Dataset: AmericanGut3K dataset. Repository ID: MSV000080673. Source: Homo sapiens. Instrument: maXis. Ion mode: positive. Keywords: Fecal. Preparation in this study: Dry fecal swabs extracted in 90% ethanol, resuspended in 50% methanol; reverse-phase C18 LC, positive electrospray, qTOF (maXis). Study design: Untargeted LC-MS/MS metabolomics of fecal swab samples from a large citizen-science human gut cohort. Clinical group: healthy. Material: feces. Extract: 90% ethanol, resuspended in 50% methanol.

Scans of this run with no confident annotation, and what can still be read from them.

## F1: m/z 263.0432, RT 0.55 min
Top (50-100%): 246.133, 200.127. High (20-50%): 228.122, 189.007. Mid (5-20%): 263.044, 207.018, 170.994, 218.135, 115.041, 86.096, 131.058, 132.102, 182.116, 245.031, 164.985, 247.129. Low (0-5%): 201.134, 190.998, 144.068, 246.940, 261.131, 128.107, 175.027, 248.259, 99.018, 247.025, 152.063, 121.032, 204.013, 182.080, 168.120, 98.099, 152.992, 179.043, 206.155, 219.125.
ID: No confident formula. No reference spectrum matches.

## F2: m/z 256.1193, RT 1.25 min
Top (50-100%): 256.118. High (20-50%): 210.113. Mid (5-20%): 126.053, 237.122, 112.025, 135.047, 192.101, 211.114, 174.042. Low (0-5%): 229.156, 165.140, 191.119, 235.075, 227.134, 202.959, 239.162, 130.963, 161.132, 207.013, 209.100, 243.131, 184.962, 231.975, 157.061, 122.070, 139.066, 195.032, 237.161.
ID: Neutral losses: CH2O2 to 210.113. No confident formula. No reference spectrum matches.

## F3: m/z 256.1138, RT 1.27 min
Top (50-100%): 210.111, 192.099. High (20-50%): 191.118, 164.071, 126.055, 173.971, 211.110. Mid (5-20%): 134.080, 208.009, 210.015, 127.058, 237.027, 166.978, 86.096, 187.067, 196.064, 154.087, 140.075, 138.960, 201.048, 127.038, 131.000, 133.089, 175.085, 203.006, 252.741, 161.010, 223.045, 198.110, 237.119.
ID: By mass alone: 86.096 C5H12N+. No confident formula. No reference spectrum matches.

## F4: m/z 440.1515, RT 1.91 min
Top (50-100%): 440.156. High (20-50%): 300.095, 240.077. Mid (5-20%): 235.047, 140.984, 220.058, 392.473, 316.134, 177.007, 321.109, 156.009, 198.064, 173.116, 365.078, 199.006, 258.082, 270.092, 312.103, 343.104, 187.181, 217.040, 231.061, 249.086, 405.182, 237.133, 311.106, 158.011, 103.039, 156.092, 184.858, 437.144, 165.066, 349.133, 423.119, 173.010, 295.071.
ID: By mass alone: 103.039 C4H7O3+. No confident formula. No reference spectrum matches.

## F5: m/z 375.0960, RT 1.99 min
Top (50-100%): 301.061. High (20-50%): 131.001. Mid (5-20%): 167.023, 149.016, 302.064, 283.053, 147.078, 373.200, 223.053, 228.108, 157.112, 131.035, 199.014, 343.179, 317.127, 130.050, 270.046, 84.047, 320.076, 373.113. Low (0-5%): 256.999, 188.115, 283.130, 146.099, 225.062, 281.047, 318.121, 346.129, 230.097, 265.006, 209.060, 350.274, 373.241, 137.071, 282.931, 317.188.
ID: Best ion formula, uncertain: C19H16N2NaO5+. A better scan would help confirm this. (p = 0.83).
Peak formulas, by exact mass: 230.097 C17H12N+; 209.060 C14H9O2+; 137.071 C7H9N2O+; 130.050 C5H8NO3+

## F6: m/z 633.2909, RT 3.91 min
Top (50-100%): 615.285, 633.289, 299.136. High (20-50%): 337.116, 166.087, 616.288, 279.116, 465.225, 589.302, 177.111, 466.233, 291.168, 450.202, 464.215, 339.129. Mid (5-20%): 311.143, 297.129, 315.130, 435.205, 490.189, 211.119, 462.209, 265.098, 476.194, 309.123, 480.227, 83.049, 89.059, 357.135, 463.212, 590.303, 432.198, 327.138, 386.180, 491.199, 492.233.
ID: Neutral losses: CO2 to 589.302. By mass alone: 83.049 C5H7O+. No confident formula. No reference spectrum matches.

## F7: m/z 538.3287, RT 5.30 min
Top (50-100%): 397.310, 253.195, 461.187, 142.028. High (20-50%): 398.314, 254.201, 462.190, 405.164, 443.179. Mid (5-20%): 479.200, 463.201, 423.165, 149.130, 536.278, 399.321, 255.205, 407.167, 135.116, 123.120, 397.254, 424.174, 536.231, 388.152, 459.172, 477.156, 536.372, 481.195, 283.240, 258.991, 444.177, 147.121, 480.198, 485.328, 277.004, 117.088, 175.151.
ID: Neutral losses: C2H8NO4P to 397.310. By mass alone: 135.116 C10H15+. No confident formula. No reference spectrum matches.

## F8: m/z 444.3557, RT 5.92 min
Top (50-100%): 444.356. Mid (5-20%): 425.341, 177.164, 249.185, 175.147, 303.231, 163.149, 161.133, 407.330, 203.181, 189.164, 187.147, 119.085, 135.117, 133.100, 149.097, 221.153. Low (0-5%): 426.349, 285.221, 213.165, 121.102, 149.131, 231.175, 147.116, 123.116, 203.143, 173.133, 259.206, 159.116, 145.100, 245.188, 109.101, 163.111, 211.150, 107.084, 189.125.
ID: By mass alone: 173.133 C13H17+, 163.111 C11H15O+, 159.116 C12H15+, 147.116 C11H15+, 145.100 C11H13+, 135.117 C10H15+, 109.101 C8H13+. No confident formula. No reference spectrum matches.
